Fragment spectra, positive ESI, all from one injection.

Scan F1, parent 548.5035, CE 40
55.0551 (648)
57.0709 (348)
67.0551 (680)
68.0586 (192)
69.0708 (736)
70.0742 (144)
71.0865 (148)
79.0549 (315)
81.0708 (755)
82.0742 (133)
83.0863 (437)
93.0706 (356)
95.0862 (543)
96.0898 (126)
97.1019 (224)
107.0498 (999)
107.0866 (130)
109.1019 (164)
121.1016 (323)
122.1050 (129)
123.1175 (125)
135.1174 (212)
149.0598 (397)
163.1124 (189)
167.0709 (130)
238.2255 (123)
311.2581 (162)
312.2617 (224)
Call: Likely Irganox 1076, CCCCCCCCCCCCCCCCCCOC(=O)CCc1cc(C(C)(C)C)c(O)c(C(C)(C)C)c1 or a close isomer (C35H62O3, [M+NH4]+). Likely class: Fatty Acyls. A better scan would help confirm this. Confidence 0.73. Retention 9.8 min.
Ranked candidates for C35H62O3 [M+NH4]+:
Irganox 1076, CCCCCCCCCCCCCCCCCCOC(=O)CCc1cc(C(C)(C)C)c(O)c(C(C)(C)C)c1 (73%)
other (27%)
Annotated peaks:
m/z 167.0709 C9H11O3+
m/z 163.1124 C11H15O+
m/z 149.0598 C9H9O2+
m/z 135.1174 C10H15+
m/z 123.1175 C9H15+
m/z 121.1016 C9H13+
m/z 109.1019 C8H13+
m/z 107.0866 C8H11+
m/z 107.0498 C7H7O+
m/z 97.1019 C7H13+
m/z 95.0862 C7H11+
m/z 93.0706 C7H9+
m/z 83.0863 C6H11+
m/z 81.0708 C6H9+
m/z 79.0549 C6H7+
m/z 71.0865 C5H11+
m/z 69.0708 C5H9+
m/z 67.0551 C5H7+
m/z 57.0709 C4H9+
m/z 55.0551 C4H7+

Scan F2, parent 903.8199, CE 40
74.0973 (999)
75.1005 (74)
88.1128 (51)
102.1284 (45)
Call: Ion formula C57H108NO6+; adduct and structure open. Likely class: Glycerolipids. What was isolated is the M+1 isotope of that ion. Confidence 0.93. Retention 10.1 min.

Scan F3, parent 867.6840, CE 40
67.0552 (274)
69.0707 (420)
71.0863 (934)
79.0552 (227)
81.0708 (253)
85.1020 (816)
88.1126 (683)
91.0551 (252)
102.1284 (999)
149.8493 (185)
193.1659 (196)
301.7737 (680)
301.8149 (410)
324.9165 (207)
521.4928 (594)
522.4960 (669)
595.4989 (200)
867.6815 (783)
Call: By mass alone: 102.1284 C6H16N+, 91.0551 C7H7+, 88.1126 C5H14N+, 85.1020 C6H13+, 81.0708 C6H9+, 79.0552 C6H7+, 71.0863 C5H11+, 69.0707 C5H9+, 67.0552 C5H7+. Retention 10.2 min.

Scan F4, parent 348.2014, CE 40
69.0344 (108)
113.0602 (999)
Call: Tentatively Tetraethylene glycol dimethacrylate, C=C(C)C(=O)OCCOCCOCCOCCOC(=O)C(=C)C or a related isomer (C16H26O7, [M+NH4]+). Likely class: Carboxylic acids and derivatives. Confidence 0.51. Retention 10.2 min.
Ranked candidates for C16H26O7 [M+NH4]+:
Tetraethylene glycol dimethacrylate, C=C(C)C(=O)OCCOCCOCCOCCOC(=O)C(=C)C (33%)
C=C(C)C(=O)OCCOCC(OCC)OCCOC(=O)C(=C)C (4%)
other (63%)
Annotated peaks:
m/z 113.0602 C6H9O2+
m/z 69.0344 C4H5O+

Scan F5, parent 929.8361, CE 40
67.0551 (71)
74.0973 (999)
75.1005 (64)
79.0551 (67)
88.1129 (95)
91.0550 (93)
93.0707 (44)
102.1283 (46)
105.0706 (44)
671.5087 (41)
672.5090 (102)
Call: Best ion formula, uncertain: C59H110NO6+. What was isolated is the M+1 isotope of that ion. Confidence 0.80. Retention 10.2 min.

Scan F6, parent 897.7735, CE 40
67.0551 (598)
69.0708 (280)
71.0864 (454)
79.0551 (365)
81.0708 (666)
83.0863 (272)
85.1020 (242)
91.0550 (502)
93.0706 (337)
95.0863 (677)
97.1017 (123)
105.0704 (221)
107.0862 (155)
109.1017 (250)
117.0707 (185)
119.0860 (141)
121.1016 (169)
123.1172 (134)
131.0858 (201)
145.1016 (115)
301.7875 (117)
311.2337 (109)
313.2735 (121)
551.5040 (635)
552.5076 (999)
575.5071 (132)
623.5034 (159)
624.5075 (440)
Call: Ion formula C57H102NO6+; adduct and structure open. Likely class: Glycerolipids. What was isolated is the M+1 isotope of that ion. Confidence 0.98. Retention 10.4 min.

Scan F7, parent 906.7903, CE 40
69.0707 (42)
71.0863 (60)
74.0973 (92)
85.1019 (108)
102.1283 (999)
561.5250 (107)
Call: Best ion formula, uncertain: C59H104NO5+. Confidence 0.74. The spectrum may be mixed. Retention 10.5 min.
Annotated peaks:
m/z 85.1019 C6H13+
m/z 71.0863 C5H11+
m/z 69.0707 C5H9+

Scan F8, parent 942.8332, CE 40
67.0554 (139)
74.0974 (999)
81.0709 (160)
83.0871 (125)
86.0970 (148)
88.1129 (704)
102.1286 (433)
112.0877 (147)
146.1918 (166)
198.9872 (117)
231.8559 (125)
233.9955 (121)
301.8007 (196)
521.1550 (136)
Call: By mass alone: 112.0877 C5H10N3+, 102.1286 C6H16N+, 88.1129 C5H14N+, 86.0970 C5H12N+, 81.0709 C6H9+, 74.0974 C4H12N+. Retention 10.6 min.

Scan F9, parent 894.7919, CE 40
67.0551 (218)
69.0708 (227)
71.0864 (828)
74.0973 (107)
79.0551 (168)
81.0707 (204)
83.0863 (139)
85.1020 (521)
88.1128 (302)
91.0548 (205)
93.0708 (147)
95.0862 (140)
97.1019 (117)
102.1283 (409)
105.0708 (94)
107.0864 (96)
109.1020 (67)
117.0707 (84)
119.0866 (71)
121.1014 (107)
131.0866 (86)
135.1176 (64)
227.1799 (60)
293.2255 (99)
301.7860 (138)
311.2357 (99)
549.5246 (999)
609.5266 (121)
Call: Best ion formula, uncertain: C58H104NO5+. Another ion of the same compound would help confirm this. Confidence 0.62. Retention 10.7 min.
Annotated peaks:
m/z 609.5266 C41H69O3+
m/z 227.1799 C17H23+
m/z 135.1176 C10H15+
m/z 131.0866 C10H11+
m/z 121.1014 C9H13+
m/z 119.0866 C9H11+
m/z 117.0707 C9H9+
m/z 109.1020 C8H13+
m/z 107.0864 C8H11+
m/z 105.0708 C8H9+
m/z 102.1283 C6H16N+
m/z 97.1019 C7H13+
m/z 95.0862 C7H11+
m/z 93.0708 C7H9+
m/z 91.0548 C7H7+
m/z 88.1128 C5H14N+
m/z 85.1020 C6H13+
m/z 83.0863 C6H11+
m/z 81.0707 C6H9+
m/z 79.0551 C6H7+
m/z 74.0973 C4H12N+
m/z 71.0864 C5H11+
m/z 69.0708 C5H9+
m/z 67.0551 C5H7+

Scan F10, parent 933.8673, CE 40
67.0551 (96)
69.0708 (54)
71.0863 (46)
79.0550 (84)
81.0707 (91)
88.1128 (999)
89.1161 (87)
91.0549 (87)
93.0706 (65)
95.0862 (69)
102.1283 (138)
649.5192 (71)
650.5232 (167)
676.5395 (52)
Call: Ion formula C59H114NO6+; adduct and structure open. Likely class: Glycerolipids. What was isolated is the M+1 isotope of that ion. Confidence 0.94. Retention 10.8 min.

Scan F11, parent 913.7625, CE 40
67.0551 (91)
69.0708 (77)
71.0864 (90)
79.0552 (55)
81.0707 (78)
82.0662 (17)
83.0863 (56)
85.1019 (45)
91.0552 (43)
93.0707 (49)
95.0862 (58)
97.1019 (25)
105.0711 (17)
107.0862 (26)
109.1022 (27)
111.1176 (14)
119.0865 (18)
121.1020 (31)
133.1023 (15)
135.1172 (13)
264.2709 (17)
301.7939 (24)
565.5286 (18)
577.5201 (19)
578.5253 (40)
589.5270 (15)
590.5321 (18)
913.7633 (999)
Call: C59H102NaO5+; most likely C59H102O5 as [M+Na]+. No structure assigned. Confidence 0.70. Retention 10.8 min.
Annotated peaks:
m/z 913.7633 C59H102NaO5+ (precursor)
m/z 590.5321 C38H70O4+•
m/z 577.5201 C35H70NaO4+
m/z 135.1172 C10H15+
m/z 133.1023 C10H13+
m/z 121.1020 C9H13+
m/z 119.0865 C9H11+
m/z 111.1176 C8H15+
m/z 109.1022 C8H13+
m/z 107.0862 C8H11+
m/z 105.0711 C8H9+
m/z 97.1019 C7H13+
m/z 95.0862 C7H11+
m/z 93.0707 C7H9+
m/z 91.0552 C7H7+
m/z 85.1019 C6H13+
m/z 83.0863 C6H11+
m/z 81.0707 C6H9+
m/z 79.0552 C6H7+
m/z 71.0864 C5H11+
m/z 69.0708 C5H9+
m/z 67.0551 C5H7+

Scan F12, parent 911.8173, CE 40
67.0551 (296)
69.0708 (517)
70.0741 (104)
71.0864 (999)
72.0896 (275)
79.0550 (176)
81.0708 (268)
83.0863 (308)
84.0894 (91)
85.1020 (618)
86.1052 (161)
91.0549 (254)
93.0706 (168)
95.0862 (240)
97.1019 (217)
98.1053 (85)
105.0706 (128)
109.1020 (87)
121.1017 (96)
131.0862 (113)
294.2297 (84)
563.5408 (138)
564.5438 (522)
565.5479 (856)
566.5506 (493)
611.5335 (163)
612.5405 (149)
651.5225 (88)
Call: By mass alone: 131.0862 C10H11+, 121.1017 C9H13+, 109.1020 C8H13+, 105.0706 C8H9+, 97.1019 C7H13+, 95.0862 C7H11+, 93.0706 C7H9+, 91.0549 C7H7+, 85.1020 C6H13+, 83.0863 C6H11+, 81.0708 C6H9+, 79.0550 C6H7+, 71.0864 C5H11+, 69.0708 C5H9+, 67.0551 C5H7+. Retention 10.9 min.

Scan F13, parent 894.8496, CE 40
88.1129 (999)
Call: Best ion formula, uncertain: C56H112NO6+. Likely class: Glycerolipids. Confidence 0.87. Retention 10.9 min.

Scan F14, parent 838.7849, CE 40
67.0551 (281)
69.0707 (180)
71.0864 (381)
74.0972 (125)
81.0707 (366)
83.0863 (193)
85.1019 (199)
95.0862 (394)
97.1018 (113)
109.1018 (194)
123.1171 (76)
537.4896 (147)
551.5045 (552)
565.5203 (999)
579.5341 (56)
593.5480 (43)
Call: Ion formula C52H104NO6+; adduct and structure open. Likely class: Glycerolipids. Confidence 1.00. Retention 11.1 min.
Annotated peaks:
m/z 537.4896 C34H65O4+
m/z 123.1171 C9H15+
m/z 109.1018 C8H13+
m/z 97.1018 C7H13+
m/z 95.0862 C7H11+
m/z 85.1019 C6H13+
m/z 83.0863 C6H11+
m/z 81.0707 C6H9+
m/z 71.0864 C5H11+
m/z 69.0707 C5H9+
m/z 67.0551 C5H7+

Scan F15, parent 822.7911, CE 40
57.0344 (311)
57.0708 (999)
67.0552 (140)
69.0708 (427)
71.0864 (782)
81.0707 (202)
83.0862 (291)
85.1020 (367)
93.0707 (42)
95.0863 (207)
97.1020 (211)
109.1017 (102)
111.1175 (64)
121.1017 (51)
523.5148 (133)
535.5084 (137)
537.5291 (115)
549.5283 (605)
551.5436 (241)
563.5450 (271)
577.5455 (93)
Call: Best ion formula, uncertain: C52H104NO5+. Confidence 0.52. Retention 11.3 min.
Annotated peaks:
m/z 563.5450 C37H71O3+
m/z 551.5436 C36H71O3+
m/z 549.5283 C36H69O3+
m/z 537.5291 C35H69O3+
m/z 121.1017 C9H13+
m/z 111.1175 C8H15+
m/z 109.1017 C8H13+
m/z 97.1020 C7H13+
m/z 95.0863 C7H11+
m/z 93.0707 C7H9+
m/z 85.1020 C6H13+
m/z 83.0862 C6H11+
m/z 81.0707 C6H9+
m/z 71.0864 C5H11+
m/z 69.0708 C5H9+
m/z 67.0552 C5H7+
m/z 57.0708 C4H9+
m/z 57.0344 C3H5O+

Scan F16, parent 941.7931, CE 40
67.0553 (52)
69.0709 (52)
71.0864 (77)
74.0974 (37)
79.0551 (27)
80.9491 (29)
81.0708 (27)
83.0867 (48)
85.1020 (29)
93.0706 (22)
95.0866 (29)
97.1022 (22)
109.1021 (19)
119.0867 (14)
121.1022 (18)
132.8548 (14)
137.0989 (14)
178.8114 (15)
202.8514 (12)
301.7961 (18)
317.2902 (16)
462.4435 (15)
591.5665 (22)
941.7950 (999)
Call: Best ion formula, uncertain: C61H106NaO5+. Retention 11.3 min.
Annotated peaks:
m/z 941.7950 C61H106NaO5+ (precursor)
m/z 121.1022 C9H13+
m/z 119.0867 C9H11+
m/z 109.1021 C8H13+
m/z 97.1022 C7H13+
m/z 95.0866 C7H11+
m/z 93.0706 C7H9+
m/z 85.1020 C6H13+
m/z 83.0867 C6H11+
m/z 81.0708 C6H9+
m/z 79.0551 C6H7+
m/z 71.0864 C5H11+
m/z 69.0709 C5H9+
m/z 67.0553 C5H7+

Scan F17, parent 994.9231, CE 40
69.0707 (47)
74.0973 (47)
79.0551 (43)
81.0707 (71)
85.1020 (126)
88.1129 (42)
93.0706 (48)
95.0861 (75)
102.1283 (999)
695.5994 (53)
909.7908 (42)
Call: By mass alone: 102.1283 C6H16N+, 95.0861 C7H11+, 85.1020 C6H13+, 81.0707 C6H9+. Retention 11.3 min.

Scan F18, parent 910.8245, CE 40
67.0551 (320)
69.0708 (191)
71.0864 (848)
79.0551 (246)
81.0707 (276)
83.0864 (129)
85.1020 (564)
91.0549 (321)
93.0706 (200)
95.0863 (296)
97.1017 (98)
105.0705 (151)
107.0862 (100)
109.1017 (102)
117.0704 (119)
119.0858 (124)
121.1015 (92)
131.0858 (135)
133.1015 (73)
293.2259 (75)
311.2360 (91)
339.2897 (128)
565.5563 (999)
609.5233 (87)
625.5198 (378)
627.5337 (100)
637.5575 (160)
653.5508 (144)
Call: Best ion formula, uncertain: C59H108NO5+. Confidence 0.65. Retention 11.3 min.
Annotated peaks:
m/z 637.5575 C43H73O3+
m/z 133.1015 C10H13+
m/z 131.0858 C10H11+
m/z 121.1015 C9H13+
m/z 119.0858 C9H11+
m/z 117.0704 C9H9+
m/z 109.1017 C8H13+
m/z 107.0862 C8H11+
m/z 105.0705 C8H9+
m/z 97.1017 C7H13+
m/z 95.0863 C7H11+
m/z 93.0706 C7H9+
m/z 91.0549 C7H7+
m/z 85.1020 C6H13+
m/z 83.0864 C6H11+
m/z 81.0707 C6H9+
m/z 79.0551 C6H7+
m/z 71.0864 C5H11+
m/z 69.0708 C5H9+
m/z 67.0551 C5H7+

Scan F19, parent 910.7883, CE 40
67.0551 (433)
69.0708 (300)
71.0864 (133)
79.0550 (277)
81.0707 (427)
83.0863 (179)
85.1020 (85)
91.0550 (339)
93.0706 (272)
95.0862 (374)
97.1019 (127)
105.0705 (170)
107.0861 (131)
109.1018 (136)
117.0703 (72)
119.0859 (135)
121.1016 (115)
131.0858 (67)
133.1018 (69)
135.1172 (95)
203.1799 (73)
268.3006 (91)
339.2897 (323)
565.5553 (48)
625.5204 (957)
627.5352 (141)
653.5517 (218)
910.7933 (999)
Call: Best ion formula, uncertain: C57H106NaO6+. The spectrum may be mixed. Retention 11.4 min.

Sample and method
Organism: Homo sapiens
MS platform: Thermo Q Exactive HF hybrid Orbitrap
Run details: material: A549 cells; treatment: mock infection (DMEM only); time: 4 days; strain: A549
Data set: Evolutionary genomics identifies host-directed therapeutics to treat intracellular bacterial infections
